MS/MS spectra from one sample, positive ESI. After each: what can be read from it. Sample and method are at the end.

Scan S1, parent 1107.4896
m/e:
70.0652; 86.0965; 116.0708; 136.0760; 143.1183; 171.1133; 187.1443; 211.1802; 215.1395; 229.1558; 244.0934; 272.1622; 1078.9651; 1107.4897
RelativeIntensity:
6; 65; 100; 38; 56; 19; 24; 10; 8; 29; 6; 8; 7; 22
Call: Low-mass fragments fit 171.1133 C8H15N2O2+, 143.1183 C7H15N2O+, 136.0760 C8H10NO+, 116.0708 C5H10NO2+, 86.0965 C5H12N+, 70.0652 C4H8N+. Possible markers: 136.0760 (tyrosine immonium), 86.0965 (leucine or isoleucine immonium). Retention 5.3 min.

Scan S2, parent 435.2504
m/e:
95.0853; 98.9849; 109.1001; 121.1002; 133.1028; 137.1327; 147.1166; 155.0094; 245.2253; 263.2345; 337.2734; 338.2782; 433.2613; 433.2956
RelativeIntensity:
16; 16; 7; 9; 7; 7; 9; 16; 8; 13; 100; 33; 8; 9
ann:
C7H11+; H4O4P+; -; -; -; C10H17+; C11H15+; -; -; -; C21H37O3+ loss of H3PO4; -; -; -
Call: Ion formula probably C21H40O7P+. This ion alone may not settle the call. (p = 0.55). Retention 7.1 min.

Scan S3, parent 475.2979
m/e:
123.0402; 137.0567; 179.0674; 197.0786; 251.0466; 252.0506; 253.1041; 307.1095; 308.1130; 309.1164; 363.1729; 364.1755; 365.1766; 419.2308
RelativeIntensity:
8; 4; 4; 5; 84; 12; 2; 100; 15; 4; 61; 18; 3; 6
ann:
-; -; -; -; C12H12O4P+; -; -; C16H20O4P+; -; -; C20H28O4P+; -; -; -
Call: Ion C28H44O4P+, likely [M+H]+ of C28H43O4P; structure open. Likely class: Organic phosphoric acids and derivatives. (p = 0.88). Retention 8.3 min.
Possible structures for C28H43O4P [M+H]+ (probability): bis(2,4-ditert-butylphenyl) hydrogen phosphate, CC(C)(C)c1ccc(OP(=O)(O)Oc2ccc(C(C)(C)C)cc2C(C)(C)C)c(C(C)(C)C)c1: 0.30; bis(2,6-ditert-butylphenyl) hydrogen phosphate, CC(C)(C)c1cccc(C(C)(C)C)c1OP(=O)(O)Oc1c(C(C)(C)C)cccc1C(C)(C)C: 0.07; CC(C)(C)CC(C)(C)c1ccc(OP(=O)(O)Oc2ccc(C(C)(C)CC(C)(C)C)cc2)cc1: 0.04; bis(3,5-ditert-butylphenyl) hydrogen phosphate, CC(C)(C)c1cc(OP(=O)(O)Oc2cc(C(C)(C)C)cc(C(C)(C)C)c2)cc(C(C)(C)C)c1: 0.03; something else: 0.56

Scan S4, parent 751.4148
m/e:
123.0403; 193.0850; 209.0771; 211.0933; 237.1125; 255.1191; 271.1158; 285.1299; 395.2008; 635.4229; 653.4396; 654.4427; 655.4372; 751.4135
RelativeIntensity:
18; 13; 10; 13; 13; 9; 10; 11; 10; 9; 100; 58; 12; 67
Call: Precursor loses H3PO4 to 653.4396. Retention 8.7 min.

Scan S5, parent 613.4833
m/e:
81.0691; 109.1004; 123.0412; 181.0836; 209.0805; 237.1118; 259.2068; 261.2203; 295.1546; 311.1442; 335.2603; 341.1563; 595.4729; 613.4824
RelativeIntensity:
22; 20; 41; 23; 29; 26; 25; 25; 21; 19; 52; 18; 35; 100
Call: Composition C39H65O5+; not identified further. Retention 9.5 min.

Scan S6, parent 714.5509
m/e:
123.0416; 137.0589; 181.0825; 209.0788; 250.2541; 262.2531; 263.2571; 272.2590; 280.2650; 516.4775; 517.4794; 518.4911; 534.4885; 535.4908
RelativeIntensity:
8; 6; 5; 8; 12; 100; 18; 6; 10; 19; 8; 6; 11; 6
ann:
-; C8H9O2+; -; -; C17H32N+; C18H32N+; -; C16H34NO2+; -; C34H62NO2+; -; -; C34H64NO3+; -
Call: A weak lead: HexCer 34:2;O3, C40H75NO9, [M+H]+. (p = 0.51). Retention 9.8 min.

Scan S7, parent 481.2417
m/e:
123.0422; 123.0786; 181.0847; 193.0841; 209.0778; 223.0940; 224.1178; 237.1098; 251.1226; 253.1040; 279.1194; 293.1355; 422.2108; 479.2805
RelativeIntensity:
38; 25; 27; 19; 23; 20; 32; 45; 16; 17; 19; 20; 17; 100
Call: Not annotated. Retention 9.9 min.

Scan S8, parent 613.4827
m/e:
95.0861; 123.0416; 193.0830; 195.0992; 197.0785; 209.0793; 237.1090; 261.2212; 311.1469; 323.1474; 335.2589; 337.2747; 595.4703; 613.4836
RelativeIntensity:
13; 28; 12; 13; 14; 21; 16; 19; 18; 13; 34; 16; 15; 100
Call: Ion C39H65O5+, likely [M+H]+ of C39H64O5; structure open. Retention 10.0 min.

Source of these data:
Organism listed for the study: Homo sapiens
Mass spectrometer: maXis
Extract: ethanol
Method: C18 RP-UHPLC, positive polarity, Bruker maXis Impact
Material: tomatoes.A
Title: CIAO C18-LC-MS/MS Positive Polarity
